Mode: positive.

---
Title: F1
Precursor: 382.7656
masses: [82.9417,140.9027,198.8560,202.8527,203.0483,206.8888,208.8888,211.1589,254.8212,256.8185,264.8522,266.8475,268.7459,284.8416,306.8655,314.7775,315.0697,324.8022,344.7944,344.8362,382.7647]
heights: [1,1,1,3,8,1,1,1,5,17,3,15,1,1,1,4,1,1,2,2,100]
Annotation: Reads as inorganic or metal-containing ion. Retention time: 1.3 min.

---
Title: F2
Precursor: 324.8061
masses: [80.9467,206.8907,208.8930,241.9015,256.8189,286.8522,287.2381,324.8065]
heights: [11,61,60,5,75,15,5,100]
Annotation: Reads as inorganic or metal-containing ion. Retention time: 1.3 min.

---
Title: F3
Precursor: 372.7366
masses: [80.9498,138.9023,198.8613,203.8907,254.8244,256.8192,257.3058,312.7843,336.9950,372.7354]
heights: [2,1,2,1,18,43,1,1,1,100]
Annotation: Reads as inorganic or metal-containing ion. Retention time: 1.3 min.

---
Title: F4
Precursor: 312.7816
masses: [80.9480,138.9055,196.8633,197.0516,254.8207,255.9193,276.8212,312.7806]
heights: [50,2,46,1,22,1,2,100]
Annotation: Reads as salt cluster ion (Cl5Na6+). Retention time: 1.3 min.

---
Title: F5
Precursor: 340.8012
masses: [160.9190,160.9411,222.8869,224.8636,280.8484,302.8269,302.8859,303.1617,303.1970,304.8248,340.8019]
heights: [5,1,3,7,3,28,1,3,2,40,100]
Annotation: Reads as inorganic or metal-containing ion. Retention time: 1.3 min.

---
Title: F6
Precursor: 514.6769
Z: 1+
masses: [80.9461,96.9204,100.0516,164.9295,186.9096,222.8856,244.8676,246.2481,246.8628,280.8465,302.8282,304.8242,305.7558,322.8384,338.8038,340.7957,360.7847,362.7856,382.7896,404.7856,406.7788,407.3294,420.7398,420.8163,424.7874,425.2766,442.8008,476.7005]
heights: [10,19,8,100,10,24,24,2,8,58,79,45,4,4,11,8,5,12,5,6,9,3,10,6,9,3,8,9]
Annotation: Reads as inorganic or metal-containing ion. Retention time: 1.3 min.

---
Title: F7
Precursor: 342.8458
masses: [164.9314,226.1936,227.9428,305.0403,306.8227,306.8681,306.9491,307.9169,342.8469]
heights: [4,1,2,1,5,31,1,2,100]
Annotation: Reads as inorganic or metal-containing ion. Retention time: 1.3 min.

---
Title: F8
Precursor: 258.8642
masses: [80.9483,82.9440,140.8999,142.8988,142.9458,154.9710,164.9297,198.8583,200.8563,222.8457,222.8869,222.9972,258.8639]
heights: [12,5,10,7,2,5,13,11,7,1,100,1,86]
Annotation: Reads as inorganic or metal-containing ion. Retention time: 1.4 min.

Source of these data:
Organism: Mus musculus
Instrument: 6545 Q-TOF LC/MS
Material: bronchoalveolar lavage fluid
Latitude and longitude as deposited: 40.00 N, 83.02 W
Extract: chloroform-methanol-water (1:3:1)
Health: ARDS model
Treatment: sham (no EV treatment)
Dataset: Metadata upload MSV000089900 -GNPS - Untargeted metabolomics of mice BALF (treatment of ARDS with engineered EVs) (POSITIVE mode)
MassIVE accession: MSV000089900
